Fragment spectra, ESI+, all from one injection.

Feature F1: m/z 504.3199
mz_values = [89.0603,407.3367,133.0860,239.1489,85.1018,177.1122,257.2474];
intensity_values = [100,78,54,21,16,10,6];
assignment = ["C4H9O2+","C22H47O6+ (loss of H3NO3S)","C6H13O3+","C10H23O6+","C6H13+","C8H17O4+","C16H33O2+"]
-> [M+NH4]+ of C22H46O9S; probably C12-alkyl-5-ethoxy-sulfate, CCCCCCCCCCCCOCCOCCOCCOCCOCCOS(=O)(=O)O or a near isomer. tR 689 s.
Possible structures for C22H46O9S [M+NH4]+ (probability): 74% C12-alkyl-5-ethoxy-sulfate, CCCCCCCCCCCCOCCOCCOCCOCCOCCOS(=O)(=O)O; 26% none of these

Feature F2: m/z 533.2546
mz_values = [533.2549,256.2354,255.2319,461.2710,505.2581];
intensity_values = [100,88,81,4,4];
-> Tentative composition C33H33N4O3+. This scan alone may not settle the call. tR 690 s.

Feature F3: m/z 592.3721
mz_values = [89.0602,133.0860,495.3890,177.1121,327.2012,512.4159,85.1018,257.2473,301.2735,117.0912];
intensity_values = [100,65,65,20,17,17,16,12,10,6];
assignment = ["C4H9O2+","C6H13O3+","C26H55O8+ (loss of H3NO3S)","C8H17O4+","C14H31O8+","","C6H13+","C16H33O2+","C18H37O3+","C6H13O2+"]
-> [M+NH4]+ of C26H54O11S; a weak lead is CCCCCCCCCCCCOCCOCCOCCOCCOCCOCCOCCOS(=O)(=O)O or something close to it. tR 692 s.
Possible structures for C26H54O11S [M+NH4]+ (probability): 57% CCCCCCCCCCCCOCCOCCOCCOCCOCCOCCOCCOS(=O)(=O)O; 43% none of these

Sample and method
Source given for the study: environmental samples
Acquired on: Q Exactive
Preparation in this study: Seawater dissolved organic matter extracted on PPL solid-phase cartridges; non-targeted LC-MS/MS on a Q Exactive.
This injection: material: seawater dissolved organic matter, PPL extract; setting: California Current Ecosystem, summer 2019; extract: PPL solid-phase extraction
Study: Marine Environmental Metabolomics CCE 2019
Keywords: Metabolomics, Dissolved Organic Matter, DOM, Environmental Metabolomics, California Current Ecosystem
